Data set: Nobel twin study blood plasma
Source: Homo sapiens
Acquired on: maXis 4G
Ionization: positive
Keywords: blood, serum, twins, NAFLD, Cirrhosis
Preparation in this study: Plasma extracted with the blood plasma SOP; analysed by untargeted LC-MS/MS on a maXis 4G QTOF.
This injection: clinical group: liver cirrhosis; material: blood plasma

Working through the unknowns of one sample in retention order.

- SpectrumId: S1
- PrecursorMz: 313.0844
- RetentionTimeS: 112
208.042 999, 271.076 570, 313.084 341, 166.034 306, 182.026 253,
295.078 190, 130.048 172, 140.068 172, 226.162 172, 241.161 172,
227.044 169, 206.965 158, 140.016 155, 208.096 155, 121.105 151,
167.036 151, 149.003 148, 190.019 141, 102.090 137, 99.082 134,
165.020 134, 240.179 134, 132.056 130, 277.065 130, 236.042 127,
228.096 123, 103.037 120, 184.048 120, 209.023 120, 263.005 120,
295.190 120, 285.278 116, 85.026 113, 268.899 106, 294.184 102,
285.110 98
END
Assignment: Ion formula probably C13H17N2O5S+. A better scan would help confirm this.

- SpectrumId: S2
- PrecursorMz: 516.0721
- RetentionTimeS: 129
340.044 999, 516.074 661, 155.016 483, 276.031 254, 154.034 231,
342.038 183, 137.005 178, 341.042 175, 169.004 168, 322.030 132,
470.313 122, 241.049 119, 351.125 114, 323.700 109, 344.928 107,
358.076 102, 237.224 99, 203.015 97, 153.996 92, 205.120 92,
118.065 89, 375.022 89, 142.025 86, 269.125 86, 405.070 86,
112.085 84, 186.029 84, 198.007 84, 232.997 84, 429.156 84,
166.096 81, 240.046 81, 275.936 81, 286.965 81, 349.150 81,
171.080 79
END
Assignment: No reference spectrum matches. Formula: undetermined. Small ions: 166.096 C8H12N3O+, 118.065 C8H8N+.

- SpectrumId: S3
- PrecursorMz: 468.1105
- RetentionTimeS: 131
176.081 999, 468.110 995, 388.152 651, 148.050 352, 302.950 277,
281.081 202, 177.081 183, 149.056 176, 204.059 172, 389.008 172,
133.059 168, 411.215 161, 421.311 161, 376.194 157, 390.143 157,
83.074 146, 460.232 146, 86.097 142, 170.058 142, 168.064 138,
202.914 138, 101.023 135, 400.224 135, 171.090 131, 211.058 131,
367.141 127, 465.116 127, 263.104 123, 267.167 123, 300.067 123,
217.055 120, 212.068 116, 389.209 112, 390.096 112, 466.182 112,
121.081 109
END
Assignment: Ion C19H23ClN5O5S+, likely [M+H]+ of C19H22ClN5O5S; structure open.
Chance of each structure for C19H22ClN5O5S [M+H]+: O=c1n(CCCN2CCN(c3ccc(OS(=O)(=O)O)c(Cl)c3)CC2)nc2ccccn12 (in silico) (0.11); O=c1n(CCCN2CCN(c3ccc(Cl)c(OS(=O)(=O)O)c3)CC2)nc2ccccn12 (in silico) (0.10); none of these (0.79)
Peaks: 86.097: C5H12N+; 101.023: C4H5O3+; 148.050: C7H6N3O+; 176.081: C9H10N3O+; 204.059: C10H10N3S+; 212.068: C7H15ClNO4+; 217.055: C9H14ClN2S+; 367.141: C16H23N4O4S+; 388.152: C19H23ClN5O2+; 390.096: C17H17ClN5O4+; 390.143: C19H23ClN4O3+•; 468.110: C19H23ClN5O5S+ (precursor)

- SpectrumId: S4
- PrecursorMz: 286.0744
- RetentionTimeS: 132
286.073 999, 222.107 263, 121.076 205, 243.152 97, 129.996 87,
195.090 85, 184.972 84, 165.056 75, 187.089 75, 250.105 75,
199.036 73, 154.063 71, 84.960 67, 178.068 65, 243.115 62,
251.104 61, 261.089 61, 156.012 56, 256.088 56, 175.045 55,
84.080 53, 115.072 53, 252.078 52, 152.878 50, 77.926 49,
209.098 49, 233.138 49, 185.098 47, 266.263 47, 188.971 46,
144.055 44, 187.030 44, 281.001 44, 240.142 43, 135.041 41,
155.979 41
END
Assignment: Ion C15H13ClN3O+, likely [M+H]+ of C15H12ClN3O; structure open.

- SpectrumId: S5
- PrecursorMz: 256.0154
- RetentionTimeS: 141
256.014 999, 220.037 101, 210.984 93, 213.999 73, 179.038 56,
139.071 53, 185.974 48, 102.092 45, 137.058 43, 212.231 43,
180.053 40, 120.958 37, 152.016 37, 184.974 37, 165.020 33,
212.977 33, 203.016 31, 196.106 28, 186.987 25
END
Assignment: Ion formula probably C9H8Cl2N5+.

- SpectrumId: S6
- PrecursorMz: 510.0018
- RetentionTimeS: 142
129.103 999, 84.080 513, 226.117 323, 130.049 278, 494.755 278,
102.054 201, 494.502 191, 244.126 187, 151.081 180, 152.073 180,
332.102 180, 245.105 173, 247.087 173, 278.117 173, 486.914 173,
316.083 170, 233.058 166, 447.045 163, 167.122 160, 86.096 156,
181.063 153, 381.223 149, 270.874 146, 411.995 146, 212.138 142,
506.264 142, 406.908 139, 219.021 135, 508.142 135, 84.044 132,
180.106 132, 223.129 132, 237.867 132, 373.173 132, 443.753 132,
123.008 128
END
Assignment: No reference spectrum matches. Formula: undetermined. Small ions: 130.049 C5H8NO3+, 102.054 C4H8NO2+, 86.096 C5H12N+, 84.080 C5H10N+, 84.044 C4H6NO+. Possible markers: 86.096 (leucine or isoleucine immonium), 84.080 (lysine or pipecolate immonium).

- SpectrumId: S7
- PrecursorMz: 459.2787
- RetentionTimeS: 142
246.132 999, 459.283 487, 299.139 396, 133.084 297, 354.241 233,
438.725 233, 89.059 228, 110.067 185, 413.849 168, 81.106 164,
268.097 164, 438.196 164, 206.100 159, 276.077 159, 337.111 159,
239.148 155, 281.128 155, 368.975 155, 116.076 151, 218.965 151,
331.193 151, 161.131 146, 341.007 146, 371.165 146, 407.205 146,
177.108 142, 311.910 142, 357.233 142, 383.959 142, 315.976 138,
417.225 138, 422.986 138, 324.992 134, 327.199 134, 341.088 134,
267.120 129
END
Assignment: Ion formula probably C20H43O11+. A better scan would help confirm this. Some main peaks are unassigned, so the spectrum may be mixed.

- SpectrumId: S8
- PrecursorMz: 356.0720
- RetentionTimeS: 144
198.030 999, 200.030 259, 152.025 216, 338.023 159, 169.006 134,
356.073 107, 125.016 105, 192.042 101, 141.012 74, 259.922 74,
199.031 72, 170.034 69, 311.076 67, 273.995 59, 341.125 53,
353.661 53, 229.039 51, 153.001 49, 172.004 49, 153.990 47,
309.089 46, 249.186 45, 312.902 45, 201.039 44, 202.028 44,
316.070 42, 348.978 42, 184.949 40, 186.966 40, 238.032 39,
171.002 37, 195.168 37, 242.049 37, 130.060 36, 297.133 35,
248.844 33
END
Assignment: Ion C16H19ClNO4S+, likely [M+H]+ of C16H18ClNO4S; structure open.
